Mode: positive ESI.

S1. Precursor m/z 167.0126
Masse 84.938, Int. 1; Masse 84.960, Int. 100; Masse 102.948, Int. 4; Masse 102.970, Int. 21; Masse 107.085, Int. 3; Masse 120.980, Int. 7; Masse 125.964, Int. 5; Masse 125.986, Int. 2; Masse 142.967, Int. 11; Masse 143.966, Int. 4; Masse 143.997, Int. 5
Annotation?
Reads as inorganic or metal-containing ion. Confidence 0.80. Eluted at 5.3 min.

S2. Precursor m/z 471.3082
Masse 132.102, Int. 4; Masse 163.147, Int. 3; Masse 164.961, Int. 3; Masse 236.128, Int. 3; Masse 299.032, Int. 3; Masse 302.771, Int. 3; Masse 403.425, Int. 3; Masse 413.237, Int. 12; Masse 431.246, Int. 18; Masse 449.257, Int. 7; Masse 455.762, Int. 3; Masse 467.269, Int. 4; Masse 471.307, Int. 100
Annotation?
Best ion formula, uncertain: C27H44NaO5+. This scan alone may not settle the call. Eluted at 5.3 min.

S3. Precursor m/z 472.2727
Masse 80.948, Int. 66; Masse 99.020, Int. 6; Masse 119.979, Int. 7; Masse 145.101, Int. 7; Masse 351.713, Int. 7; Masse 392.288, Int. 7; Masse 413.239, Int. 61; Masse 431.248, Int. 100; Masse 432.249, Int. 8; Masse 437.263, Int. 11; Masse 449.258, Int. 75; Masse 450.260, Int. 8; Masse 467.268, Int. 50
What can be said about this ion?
Best ion formula, uncertain: C24H42NO6S+. This scan alone may not settle the call. Eluted at 5.4 min.

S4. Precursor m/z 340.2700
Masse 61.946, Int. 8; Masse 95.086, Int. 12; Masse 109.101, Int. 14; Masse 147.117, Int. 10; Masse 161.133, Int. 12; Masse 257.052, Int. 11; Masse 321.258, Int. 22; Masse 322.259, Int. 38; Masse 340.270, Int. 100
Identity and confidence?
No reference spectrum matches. No formula scored well. Neutral losses: H2O to 322.259. Fragments with one fitting formula: 109.101 C8H13+, 95.086 C7H11+. Eluted at 5.4 min.

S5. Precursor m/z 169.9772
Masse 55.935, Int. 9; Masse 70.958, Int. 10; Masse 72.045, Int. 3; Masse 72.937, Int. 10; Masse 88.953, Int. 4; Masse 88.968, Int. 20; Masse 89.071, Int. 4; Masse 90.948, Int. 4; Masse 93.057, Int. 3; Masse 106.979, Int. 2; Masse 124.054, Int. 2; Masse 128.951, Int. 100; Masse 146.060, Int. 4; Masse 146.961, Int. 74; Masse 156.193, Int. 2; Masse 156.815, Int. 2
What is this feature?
Reads as inorganic or metal-containing ion. Confidence 0.80. Eluted at 5.5 min.

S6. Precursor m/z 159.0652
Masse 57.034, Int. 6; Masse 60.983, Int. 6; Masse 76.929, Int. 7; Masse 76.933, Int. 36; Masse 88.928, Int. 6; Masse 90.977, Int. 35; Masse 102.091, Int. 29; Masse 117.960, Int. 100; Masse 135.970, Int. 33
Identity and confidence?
Reads as inorganic or metal-containing ion. Confidence 0.80. Eluted at 5.5 min.

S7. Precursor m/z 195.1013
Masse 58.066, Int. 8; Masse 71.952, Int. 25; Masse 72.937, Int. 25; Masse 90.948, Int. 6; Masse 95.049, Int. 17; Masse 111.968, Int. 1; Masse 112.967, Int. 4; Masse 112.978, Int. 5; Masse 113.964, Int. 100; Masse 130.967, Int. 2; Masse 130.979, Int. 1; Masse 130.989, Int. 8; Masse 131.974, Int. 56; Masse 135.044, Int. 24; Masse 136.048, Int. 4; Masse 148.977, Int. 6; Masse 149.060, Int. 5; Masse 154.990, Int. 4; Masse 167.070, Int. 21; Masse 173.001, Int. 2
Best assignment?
C11H15O3+; most likely C11H14O3 as [M+H]+. No structure assigned. Much of the strong signal is not assigned to this ion. Eluted at 5.6 min.

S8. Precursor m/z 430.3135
Masse 75.027, Int. 100 (C3H7S+); Masse 92.053, Int. 27 (C3H10NS+); Masse 107.086, Int. 6 (C8H11+); Masse 109.101, Int. 8 (C8H13+); Masse 119.085, Int. 8 (C9H11+); Masse 135.116, Int. 7 (C10H15+); Masse 154.139, Int. 6; Masse 161.132, Int. 7 (C12H17+); Masse 174.094, Int. 7 (C8H16NOS+); Masse 215.179, Int. 9 (C16H23+); Masse 344.283, Int. 7; Masse 430.312, Int. 65 (precursor)
What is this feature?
C27H44NOS+; most likely C27H47NO3S as [M+H-2H2O]+. No structure assigned. This scan alone may not settle the call. Confidence 0.76. Eluted at 5.6 min.
Possible structures for C27H47NO3S [M+H-2H2O]+ (probability): CSCCNC(=O)CCC(C)C1CCC2C3C(O)CC4CC(O)CCC4(C)C3CCC12C (17%) | CSCCNC(=O)CCC(C)C1CCC2C3CC(O)C4CC(O)CCC4(C)C3CCC12C (in silico) (8%) | CSCCNC(=O)CCC(C)C1CCC2C3CCC4CC(O)CCC4(C)C3CC(O)C12C (3%) | not listed (72%)

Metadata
Sample origin: Rattus norvegicus
Acquired on: Q Exactive
Preparation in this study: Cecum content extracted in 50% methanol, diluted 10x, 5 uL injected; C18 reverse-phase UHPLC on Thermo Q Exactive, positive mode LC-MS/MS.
Extract: 50% MeOH
Material: cecum
Setting: site MI
Method: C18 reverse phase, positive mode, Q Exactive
Project: CMI - SEED - Cecum Metabolomics
